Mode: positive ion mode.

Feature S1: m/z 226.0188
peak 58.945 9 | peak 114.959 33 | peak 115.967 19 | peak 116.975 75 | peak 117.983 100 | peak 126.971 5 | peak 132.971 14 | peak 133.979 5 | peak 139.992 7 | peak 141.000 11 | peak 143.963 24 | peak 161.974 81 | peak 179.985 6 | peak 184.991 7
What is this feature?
Likely inorganic or metal-containing ion. tR 6.9 min.

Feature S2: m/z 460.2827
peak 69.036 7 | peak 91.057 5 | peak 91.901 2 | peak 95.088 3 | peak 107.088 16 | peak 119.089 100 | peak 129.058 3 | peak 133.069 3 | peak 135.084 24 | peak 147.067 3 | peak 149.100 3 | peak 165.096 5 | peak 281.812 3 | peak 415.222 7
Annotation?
Best ion formula, uncertain: C23H43NO6P+. Another ion of the same compound would help confirm this. Much of the strong signal is not assigned to this ion. tR 6.9 min.

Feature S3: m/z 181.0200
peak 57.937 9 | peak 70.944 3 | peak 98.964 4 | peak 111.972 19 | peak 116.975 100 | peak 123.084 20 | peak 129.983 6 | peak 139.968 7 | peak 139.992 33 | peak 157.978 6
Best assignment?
Likely inorganic or metal-containing ion. tR 7.0 min.

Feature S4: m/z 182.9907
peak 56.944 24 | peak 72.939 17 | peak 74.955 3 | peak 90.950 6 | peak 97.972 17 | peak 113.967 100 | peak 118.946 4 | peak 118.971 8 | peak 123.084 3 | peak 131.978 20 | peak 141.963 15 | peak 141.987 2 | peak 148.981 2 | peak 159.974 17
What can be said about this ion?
Likely inorganic or metal-containing ion. tR 7.0 min.

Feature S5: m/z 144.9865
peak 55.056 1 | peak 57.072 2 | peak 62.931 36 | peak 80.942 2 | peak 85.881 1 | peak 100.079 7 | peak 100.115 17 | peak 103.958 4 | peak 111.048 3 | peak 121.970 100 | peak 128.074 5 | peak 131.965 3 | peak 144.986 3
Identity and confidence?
Likely inorganic or metal-containing ion. tR 7.0 min.

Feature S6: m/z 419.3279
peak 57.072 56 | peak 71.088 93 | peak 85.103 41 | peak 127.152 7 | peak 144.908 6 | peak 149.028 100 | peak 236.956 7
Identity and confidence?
Best ion formula, uncertain: C25H43N2O3+. A better scan would help confirm this. Much of the strong signal is not assigned to this ion. tR 7.0 min.

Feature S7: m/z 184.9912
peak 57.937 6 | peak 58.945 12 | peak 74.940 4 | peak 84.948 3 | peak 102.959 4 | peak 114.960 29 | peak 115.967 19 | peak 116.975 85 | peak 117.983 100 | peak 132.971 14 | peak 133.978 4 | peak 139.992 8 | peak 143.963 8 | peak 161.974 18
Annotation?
Likely inorganic or metal-containing ion. tR 7.0 min.

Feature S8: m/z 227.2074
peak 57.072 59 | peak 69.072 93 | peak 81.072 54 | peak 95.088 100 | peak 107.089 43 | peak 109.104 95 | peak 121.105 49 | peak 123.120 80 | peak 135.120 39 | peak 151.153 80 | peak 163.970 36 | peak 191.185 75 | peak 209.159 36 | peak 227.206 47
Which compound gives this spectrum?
Neutral losses: 2 H2O to 191.185. Formula: undetermined. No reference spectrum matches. tR 7.0 min.

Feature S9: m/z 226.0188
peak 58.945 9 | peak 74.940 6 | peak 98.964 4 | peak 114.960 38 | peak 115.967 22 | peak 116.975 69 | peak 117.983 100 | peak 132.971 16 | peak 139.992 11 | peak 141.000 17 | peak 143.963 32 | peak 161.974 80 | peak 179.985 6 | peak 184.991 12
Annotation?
Likely inorganic or metal-containing ion. tR 7.0 min.

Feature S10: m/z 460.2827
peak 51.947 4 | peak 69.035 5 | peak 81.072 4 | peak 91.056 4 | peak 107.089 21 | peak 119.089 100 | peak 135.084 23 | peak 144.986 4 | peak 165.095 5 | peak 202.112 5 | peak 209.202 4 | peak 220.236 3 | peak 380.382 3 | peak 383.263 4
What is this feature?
Best ion formula, uncertain: C23H43NO6P+. Another ion of the same compound would help confirm this. Much of the strong signal is not assigned to this ion. tR 7.0 min.

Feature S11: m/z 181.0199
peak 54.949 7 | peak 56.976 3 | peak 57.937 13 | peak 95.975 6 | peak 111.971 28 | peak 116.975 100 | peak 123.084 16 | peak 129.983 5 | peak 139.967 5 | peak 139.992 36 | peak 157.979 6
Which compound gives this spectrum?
Likely inorganic or metal-containing ion. tR 7.0 min.

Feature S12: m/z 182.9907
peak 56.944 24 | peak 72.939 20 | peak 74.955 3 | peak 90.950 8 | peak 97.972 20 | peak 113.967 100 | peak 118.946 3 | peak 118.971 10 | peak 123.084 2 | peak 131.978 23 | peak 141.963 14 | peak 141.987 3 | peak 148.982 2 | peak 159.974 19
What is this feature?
Likely inorganic or metal-containing ion. tR 7.0 min.

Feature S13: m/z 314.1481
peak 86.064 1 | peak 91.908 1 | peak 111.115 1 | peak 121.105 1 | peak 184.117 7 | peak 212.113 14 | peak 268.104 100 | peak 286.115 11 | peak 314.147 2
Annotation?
Neutral losses: C2H4 to 286.115. Tentative formulas, best first: C18H18F2N3+, score 0.76. Top candidate: [M+H]+ of C18H17F2N3. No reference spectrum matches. tR 7.0 min.

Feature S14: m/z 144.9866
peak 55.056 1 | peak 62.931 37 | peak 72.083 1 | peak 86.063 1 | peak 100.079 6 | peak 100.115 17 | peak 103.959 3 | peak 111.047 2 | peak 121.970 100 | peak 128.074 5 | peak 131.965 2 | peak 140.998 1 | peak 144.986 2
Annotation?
Likely inorganic or metal-containing ion. tR 7.0 min.

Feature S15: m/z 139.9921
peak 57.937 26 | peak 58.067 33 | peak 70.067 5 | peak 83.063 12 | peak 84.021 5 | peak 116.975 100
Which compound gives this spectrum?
Likely inorganic or metal-containing ion. A better scan would help confirm this. tR 7.0 min.

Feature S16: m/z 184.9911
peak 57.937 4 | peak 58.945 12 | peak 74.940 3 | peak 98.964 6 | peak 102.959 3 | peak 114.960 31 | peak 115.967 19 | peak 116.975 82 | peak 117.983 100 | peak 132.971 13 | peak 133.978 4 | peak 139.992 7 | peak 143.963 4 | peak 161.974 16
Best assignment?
Likely inorganic or metal-containing ion. tR 7.1 min.

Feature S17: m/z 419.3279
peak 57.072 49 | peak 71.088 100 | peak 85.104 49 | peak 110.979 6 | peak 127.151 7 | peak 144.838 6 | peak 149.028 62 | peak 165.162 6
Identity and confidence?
Best ion formula, uncertain: C25H43N2O3+. A better scan would help confirm this. Much of the strong signal is not assigned to this ion. tR 7.1 min.

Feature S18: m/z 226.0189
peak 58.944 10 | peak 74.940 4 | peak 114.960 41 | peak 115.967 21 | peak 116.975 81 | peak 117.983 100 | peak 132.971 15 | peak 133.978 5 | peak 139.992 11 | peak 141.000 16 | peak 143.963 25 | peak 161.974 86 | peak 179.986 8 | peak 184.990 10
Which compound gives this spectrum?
Likely inorganic or metal-containing ion. tR 7.1 min.

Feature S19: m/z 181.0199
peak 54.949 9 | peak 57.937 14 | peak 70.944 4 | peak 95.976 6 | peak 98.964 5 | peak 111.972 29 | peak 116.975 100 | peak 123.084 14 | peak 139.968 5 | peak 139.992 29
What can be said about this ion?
Likely inorganic or metal-containing ion. tR 7.1 min.

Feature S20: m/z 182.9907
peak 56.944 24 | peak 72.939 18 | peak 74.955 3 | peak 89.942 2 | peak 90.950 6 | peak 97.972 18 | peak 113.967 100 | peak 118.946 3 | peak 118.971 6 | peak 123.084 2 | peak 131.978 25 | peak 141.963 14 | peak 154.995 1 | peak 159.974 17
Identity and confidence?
Likely inorganic or metal-containing ion. tR 7.1 min.

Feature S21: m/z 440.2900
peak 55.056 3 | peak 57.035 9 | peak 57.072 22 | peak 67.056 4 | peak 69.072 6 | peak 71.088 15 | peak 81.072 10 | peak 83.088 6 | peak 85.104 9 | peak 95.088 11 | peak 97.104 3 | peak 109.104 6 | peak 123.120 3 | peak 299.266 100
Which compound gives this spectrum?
Best ion formula, uncertain: C24H39N3NaO3+. Another ion of the same compound would help confirm this. tR 7.1 min.

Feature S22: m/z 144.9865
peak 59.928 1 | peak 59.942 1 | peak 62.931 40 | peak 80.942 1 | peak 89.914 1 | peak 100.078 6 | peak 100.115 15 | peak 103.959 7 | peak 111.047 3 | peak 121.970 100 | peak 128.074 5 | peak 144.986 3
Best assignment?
Likely inorganic or metal-containing ion. tR 7.1 min.

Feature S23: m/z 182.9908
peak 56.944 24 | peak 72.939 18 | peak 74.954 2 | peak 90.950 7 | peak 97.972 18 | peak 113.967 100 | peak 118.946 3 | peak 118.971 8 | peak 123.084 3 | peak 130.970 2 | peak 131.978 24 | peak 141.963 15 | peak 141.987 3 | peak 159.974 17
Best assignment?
Likely inorganic or metal-containing ion. tR 7.2 min.

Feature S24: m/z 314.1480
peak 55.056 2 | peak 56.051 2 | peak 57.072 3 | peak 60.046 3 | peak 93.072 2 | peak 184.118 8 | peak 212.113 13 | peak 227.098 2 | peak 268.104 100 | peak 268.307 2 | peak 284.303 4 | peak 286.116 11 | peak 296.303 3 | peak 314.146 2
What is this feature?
Neutral losses: C2H4 to 286.116, C2H6O to 268.104. Formula: undetermined. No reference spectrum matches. tR 7.2 min.

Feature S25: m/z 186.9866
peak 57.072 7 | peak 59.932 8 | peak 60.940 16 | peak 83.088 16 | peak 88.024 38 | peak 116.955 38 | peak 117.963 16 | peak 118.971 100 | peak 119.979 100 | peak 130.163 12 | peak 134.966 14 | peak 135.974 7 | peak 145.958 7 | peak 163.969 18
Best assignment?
Likely inorganic or metal-containing ion. tR 7.2 min.

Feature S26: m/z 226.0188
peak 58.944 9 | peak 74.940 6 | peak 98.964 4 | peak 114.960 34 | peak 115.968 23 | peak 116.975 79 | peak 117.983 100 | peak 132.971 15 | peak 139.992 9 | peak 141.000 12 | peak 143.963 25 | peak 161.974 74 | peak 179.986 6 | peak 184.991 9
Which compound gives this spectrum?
Likely inorganic or metal-containing ion. tR 7.2 min.

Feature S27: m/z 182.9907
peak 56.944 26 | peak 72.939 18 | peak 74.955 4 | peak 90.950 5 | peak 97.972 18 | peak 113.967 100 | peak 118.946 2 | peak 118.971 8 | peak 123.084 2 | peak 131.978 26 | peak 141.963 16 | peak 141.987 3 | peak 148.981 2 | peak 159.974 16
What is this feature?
Likely inorganic or metal-containing ion. tR 7.2 min.

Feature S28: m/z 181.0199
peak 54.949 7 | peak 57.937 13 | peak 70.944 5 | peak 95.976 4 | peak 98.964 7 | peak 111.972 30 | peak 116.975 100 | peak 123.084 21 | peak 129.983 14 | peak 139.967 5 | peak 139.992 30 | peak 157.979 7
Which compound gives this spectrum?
Likely inorganic or metal-containing ion. tR 7.2 min.

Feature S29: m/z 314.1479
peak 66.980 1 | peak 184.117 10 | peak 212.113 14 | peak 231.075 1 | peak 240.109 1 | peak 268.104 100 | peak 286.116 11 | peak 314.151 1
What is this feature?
Neutral losses: C2H4 to 286.116, C2H6O to 268.104. Formula: undetermined. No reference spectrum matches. tR 7.2 min.

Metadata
Organism: Mus musculus
Instrument: Q Exactive
Title: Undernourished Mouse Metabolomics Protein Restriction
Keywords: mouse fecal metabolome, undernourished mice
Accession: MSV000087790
